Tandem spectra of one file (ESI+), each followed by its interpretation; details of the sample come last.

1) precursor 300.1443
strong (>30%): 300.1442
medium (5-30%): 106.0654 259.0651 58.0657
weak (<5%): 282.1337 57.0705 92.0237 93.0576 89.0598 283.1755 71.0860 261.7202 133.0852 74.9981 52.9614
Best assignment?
Tentative composition C14H22NO6+. This scan alone may not settle the call. Estimated probability 0.77. Elutes at 8.2 min.
Annotated peaks: 57.0705 C4H9+; 58.0657 C3H8N+; 71.0860 C5H11+; 89.0598 C4H9O2+; 106.0654 C7H8N+; 282.1337 C14H20NO5+ (H2O lost); 300.1442 precursor

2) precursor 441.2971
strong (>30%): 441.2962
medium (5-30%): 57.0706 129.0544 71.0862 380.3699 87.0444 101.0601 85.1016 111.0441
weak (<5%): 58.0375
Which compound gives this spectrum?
Tentative composition C26H42NaO4+. This scan alone may not settle the call. Estimated probability 0.69. Elutes at 8.3 min.
Annotated peaks: 57.0706 C4H9+; 71.0862 C5H11+; 85.1016 C6H13+; 87.0444 C4H7O2+; 101.0601 C5H9O2+; 111.0441 C6H7O2+; 129.0544 C6H9O3+; 441.2962 precursor
Possible structures for C26H42O4 [M+Na]+ (probability): Diisononyl phthalate, CC(C)CCCCCCOC(=O)c1ccccc1C(=O)OCCCCCCC(C)C: 8%; bis(2-ethylheptyl) benzene-1,2-dicarboxylate, CCCCCC(CC)COC(=O)c1ccccc1C(=O)OCC(CC)CCCCC: 3%; something else: 89%

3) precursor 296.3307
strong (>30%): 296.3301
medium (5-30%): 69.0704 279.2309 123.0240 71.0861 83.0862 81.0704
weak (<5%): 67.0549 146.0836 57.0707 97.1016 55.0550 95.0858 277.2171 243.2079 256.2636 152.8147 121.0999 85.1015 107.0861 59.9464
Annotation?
Tentative composition C20H42N+. Estimated probability 0.82. Elutes at 8.2 min.
Annotated peaks: 55.0550 C4H7+; 57.0707 C4H9+; 67.0549 C5H7+; 69.0704 C5H9+; 71.0861 C5H11+; 81.0704 C6H9+; 83.0862 C6H11+; 85.1015 C6H13+; 95.0858 C7H11+; 97.1016 C7H13+; 296.3301 precursor

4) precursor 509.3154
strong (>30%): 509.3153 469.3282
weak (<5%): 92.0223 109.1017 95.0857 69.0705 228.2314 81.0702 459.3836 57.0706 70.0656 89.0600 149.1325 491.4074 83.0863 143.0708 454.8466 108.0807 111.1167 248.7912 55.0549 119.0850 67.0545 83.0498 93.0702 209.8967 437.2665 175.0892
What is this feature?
Ion formula C30H47NaO3P+; adduct and structure open. Another ion of the same compound would help confirm this. Elutes at 8.3 min.

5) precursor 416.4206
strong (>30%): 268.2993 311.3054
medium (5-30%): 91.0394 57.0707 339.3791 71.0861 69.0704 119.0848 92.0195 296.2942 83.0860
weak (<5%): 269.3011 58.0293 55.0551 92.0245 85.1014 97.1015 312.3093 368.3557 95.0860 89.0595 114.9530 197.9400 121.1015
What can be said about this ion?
Small ions: 91.0394 C3H7O3+, 83.0860 C6H11+, 71.0861 C5H11+, 69.0704 C5H9+. Elutes at 8.2 min.

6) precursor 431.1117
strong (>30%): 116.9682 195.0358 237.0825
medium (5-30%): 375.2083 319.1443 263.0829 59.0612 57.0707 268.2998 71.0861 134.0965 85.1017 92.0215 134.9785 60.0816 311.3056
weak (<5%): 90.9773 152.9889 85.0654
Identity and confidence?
Small ions: 134.0965 C9H12N+, 85.1017 C6H13+, 71.0861 C5H11+. Elutes at 8.3 min.

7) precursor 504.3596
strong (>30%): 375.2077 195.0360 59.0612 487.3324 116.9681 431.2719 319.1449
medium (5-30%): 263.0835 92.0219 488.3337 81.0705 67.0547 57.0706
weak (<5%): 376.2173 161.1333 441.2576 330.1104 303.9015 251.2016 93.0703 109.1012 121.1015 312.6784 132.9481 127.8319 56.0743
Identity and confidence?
Ion formula C30H51NO3P+; adduct and structure open. Another ion of the same compound would help confirm this. Elutes at 8.3 min.

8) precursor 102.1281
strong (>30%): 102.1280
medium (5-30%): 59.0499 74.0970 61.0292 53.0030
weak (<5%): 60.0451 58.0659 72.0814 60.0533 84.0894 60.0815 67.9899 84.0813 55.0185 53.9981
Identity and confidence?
Tentative composition C6H16N+. Elutes at 8.3 min.

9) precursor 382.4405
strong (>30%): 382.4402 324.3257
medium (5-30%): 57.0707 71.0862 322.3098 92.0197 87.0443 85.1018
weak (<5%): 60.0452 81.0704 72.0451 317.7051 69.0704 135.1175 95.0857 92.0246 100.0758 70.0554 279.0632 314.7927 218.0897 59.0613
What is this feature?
Ion formula C26H56N+; adduct and structure open. This scan alone may not settle the call. Elutes at 8.3 min.

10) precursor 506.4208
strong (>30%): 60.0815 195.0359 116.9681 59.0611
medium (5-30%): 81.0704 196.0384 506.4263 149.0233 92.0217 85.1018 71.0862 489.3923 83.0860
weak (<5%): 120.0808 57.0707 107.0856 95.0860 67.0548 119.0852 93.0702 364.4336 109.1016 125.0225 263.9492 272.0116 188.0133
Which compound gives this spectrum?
Small ions: 149.0233 C8H5O3+, 85.1018 C6H13+, 83.0860 C6H11+, 81.0704 C6H9+, 71.0862 C5H11+. Elutes at 8.4 min.

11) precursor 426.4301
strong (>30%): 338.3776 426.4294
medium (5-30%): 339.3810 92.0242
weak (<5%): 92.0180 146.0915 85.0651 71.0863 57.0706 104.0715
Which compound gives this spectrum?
Ion formula C27H56NO2+; adduct and structure open. Elutes at 8.3 min.

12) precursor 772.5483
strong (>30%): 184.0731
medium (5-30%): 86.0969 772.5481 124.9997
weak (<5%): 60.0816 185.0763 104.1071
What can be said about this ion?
Probably PC 34:3;O, C42H78NO9P, as [M+H]+. Estimated probability 0.87. Elutes at 8.3 min.
Annotated peaks: 86.0969 C5H12N+; 124.9997 C2H6O4P+; 184.0731 C5H15NO4P+; 772.5481 precursor

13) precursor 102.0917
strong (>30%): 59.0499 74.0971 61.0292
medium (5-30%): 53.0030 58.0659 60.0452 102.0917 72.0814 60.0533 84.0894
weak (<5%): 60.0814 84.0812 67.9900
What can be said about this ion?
Tentative composition C5H12NO+. Estimated probability 0.90. Elutes at 8.3 min.
Annotated peaks: 58.0659 C3H8N+ (C2H4O lost); 59.0499 C3H7O+ (C2H5N lost); 60.0452 C2H6NO+ (C3H6 lost); 60.0814 C3H10N+ (C2H2O lost); 72.0814 C4H10N+ (CH2O lost); 74.0971 C4H12N+ (CO lost); 102.0917 precursor

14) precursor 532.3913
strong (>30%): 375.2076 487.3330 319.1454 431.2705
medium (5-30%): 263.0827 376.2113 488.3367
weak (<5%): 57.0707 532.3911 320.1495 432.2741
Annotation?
Ion formula C32H55NO3P+; adduct and structure open. Elutes at 8.3 min.

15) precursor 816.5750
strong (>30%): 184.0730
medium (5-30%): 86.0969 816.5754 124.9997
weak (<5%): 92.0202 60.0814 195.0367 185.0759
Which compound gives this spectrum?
Tentative composition C44H83NO10P+. Class: Glycerophospholipids. Estimated probability 0.81. Elutes at 8.2 min.
Annotated peaks: 86.0969 C5H12N+; 124.9997 C2H6O4P+; 184.0730 C5H15NO4P+; 816.5754 precursor

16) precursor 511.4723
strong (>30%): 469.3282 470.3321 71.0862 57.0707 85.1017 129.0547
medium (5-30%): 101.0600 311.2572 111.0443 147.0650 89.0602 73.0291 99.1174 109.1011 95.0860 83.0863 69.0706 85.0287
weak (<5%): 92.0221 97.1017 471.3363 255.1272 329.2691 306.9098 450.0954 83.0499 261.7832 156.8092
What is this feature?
Ion formula C32H63O4+; adduct and structure open. Class: Fatty Acyls. Estimated probability 0.99. Elutes at 8.2 min.
Annotated peaks: 57.0707 C4H9+; 69.0706 C5H9+; 71.0862 C5H11+; 73.0291 C3H5O2+; 83.0863 C6H11+; 85.0287 C4H5O2+; 85.1017 C6H13+; 95.0860 C7H11+; 99.1174 C7H15+; 101.0600 C5H9O2+; 109.1011 C8H13+; 111.0443 C6H7O2+; 129.0547 C6H9O3+; 147.0650 C6H11O4+

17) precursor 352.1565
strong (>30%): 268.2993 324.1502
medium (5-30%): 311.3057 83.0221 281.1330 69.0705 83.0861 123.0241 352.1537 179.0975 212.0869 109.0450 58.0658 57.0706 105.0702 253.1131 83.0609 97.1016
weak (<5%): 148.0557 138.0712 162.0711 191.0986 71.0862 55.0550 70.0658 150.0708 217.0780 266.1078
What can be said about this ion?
Small ions: 105.0702 C8H9+, 97.1016 C7H13+, 83.0861 C6H11+, 83.0609 C4H7N2+, 69.0705 C5H9+. Elutes at 8.3 min.

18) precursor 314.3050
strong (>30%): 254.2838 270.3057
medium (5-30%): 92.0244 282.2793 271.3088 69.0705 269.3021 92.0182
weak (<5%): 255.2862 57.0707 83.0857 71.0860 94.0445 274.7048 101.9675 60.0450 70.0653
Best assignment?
Likely formula C19H39NO2 ([M+H]+, ion C19H40NO2+). Estimated probability 0.73. Elutes at 8.2 min.
Annotated peaks: 57.0707 C4H9+; 69.0705 C5H9+; 254.2838 C17H36N+ (C2H4O2 lost); 282.2793 C18H36NO+ (CH4O lost)

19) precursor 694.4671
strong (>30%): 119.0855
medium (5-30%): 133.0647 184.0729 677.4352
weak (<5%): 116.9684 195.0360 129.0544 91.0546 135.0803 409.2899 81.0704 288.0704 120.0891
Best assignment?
Small ions: 133.0647 C9H9O+, 119.0855 C9H11+. Elutes at 8.2 min.

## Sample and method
Species: Homo sapiens
Instrument: Q-Exactive MS
Study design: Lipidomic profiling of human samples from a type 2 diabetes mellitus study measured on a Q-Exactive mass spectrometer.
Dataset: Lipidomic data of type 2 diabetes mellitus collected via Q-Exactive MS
